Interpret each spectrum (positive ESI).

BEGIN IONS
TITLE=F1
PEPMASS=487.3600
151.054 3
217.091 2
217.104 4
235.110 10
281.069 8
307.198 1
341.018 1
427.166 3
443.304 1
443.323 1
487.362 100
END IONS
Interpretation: Composition C25H52NaO7+; not identified further. This ion alone may not settle the call. Elutes at 121 s.

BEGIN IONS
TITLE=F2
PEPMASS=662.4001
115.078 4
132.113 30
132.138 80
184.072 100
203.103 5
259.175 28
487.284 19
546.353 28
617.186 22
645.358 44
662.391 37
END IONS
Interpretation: Fragments with one fitting formula: 132.138 C7H18NO+, 132.113 C5H14N3O+. Elutes at 128 s.

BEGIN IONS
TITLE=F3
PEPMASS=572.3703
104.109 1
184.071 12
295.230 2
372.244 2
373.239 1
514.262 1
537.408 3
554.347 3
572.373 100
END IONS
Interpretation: Likely formula C30H54NO7P ([M+H]+, ion C30H55NO7P+). Elutes at 111 s.

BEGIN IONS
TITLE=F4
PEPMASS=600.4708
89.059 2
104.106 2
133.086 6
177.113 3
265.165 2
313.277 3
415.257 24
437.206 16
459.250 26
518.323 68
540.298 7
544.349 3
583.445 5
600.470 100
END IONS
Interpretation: Composition C30H66NO10+; not identified further. A better scan would help confirm this. Elutes at 89 s.

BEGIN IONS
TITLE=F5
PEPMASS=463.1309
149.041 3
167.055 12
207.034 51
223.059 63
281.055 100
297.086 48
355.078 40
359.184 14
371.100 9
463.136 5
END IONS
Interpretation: Likely siloxane background ion. Elutes at 119 s.

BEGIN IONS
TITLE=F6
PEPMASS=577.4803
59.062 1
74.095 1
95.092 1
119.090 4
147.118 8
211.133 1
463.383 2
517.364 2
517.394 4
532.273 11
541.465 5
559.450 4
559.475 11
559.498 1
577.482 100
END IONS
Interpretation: Ion formula probably C36H65O5+. Elutes at 112 s.

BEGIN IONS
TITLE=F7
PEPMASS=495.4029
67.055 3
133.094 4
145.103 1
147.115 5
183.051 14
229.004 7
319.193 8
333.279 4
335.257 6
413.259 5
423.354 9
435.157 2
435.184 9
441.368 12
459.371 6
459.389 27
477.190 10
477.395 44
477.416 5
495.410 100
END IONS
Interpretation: Losses from the precursor: H2O to 477.395. Fragments with one fitting formula: 67.055 C5H7+. Elutes at 109 s.

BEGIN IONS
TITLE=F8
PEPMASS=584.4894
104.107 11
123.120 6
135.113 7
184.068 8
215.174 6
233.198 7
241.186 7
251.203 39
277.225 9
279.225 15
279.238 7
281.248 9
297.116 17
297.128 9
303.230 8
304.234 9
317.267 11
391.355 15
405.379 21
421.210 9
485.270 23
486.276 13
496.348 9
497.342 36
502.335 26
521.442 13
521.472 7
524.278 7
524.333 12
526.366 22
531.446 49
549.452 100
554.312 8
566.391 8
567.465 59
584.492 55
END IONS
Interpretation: Tentatively murisolinone, CCCCCCCCCCCC(O)C1CCC(C(O)CCCCCCCCCCC2CC(CC(C)=O)C(=O)O2)O1 or a related isomer (C34H62O6, [M+NH4]+). Elutes at 107 s.

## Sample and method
This injection: method: positive ion mode; run type: pooled QC
Data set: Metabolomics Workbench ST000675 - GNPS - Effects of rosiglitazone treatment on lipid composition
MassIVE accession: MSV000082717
